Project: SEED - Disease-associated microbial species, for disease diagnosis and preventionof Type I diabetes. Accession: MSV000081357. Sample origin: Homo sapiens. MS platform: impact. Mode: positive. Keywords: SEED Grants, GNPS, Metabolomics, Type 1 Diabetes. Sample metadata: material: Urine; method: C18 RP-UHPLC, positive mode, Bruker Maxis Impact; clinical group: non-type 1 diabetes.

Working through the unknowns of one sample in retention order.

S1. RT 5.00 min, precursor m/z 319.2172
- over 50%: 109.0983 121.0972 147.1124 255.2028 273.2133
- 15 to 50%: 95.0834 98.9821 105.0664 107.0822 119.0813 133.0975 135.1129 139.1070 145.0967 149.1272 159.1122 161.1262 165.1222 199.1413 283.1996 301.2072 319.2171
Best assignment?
Precursor loses H2O to 301.2072, CH2O2 to 273.2133, CH2O2 + H2O to 255.2028. By mass alone: 149.1272 C6H17N2O2+. Formula: undetermined. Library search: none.

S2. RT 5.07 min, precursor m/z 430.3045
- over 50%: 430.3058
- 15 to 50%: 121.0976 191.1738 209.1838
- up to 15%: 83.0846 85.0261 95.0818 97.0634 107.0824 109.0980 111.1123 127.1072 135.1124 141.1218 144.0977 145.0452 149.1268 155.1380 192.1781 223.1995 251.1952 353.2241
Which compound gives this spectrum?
By mass alone: 149.1268 C6H17N2O2+, 83.0846 C6H11+. Formula: undetermined. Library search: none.

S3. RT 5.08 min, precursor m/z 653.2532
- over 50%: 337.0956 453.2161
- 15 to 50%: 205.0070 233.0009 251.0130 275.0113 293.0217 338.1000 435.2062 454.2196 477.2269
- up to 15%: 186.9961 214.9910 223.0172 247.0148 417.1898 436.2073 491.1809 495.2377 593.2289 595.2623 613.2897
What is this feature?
Ranked ion formulas (unconfirmed): C25H41N4O16+ 0.10. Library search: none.

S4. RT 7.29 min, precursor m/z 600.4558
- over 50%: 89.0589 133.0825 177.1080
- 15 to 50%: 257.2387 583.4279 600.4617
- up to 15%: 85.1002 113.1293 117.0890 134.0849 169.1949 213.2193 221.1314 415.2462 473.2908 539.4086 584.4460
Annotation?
Precursor loses NH3 to 583.4279. By mass alone: 169.1949 C12H25+, 89.0589 C4H9O2+, 85.1002 C6H13+. Often a marker: 89.0589 (polyethylene glycol unit); isomers are possible. Formula: undetermined. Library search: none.

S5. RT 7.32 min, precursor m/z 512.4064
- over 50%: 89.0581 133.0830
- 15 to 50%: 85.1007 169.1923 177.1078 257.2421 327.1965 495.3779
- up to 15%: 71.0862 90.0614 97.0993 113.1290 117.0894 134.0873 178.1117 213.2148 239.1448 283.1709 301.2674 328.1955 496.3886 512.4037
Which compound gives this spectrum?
Precursor loses NH3 to 495.3779. By mass alone: 89.0581 C4H9O2+, 85.1007 C6H13+, 71.0862 C5H11+. Often a marker: 89.0581 (polyethylene glycol unit); isomers are possible. Formula: undetermined. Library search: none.

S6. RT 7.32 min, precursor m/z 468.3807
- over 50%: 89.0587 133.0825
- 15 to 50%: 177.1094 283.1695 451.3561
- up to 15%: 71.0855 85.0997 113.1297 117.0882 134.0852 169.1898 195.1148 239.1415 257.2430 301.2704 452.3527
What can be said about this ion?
Precursor loses NH3 to 451.3561. By mass alone: 89.0587 C4H9O2+, 85.0997 C6H13+, 71.0855 C5H11+. Often a marker: 89.0587 (polyethylene glycol unit); isomers are possible. Formula: undetermined. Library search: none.

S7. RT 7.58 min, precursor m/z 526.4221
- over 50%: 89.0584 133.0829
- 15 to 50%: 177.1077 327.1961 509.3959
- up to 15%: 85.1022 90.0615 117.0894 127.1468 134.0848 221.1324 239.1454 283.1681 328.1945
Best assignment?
Precursor loses NH3 to 509.3959. By mass alone: 127.1468 C9H19+, 89.0584 C4H9O2+. Often a marker: 89.0584 (polyethylene glycol unit); isomers are possible. Formula: undetermined. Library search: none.

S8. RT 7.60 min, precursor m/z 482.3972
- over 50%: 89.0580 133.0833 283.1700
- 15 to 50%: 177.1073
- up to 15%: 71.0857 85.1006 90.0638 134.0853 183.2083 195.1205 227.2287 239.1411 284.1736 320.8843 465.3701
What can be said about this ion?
By mass alone: 89.0580 C4H9O2+, 85.1006 C6H13+, 71.0857 C5H11+. Often a marker: 89.0580 (polyethylene glycol unit); isomers are possible. Formula: undetermined. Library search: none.
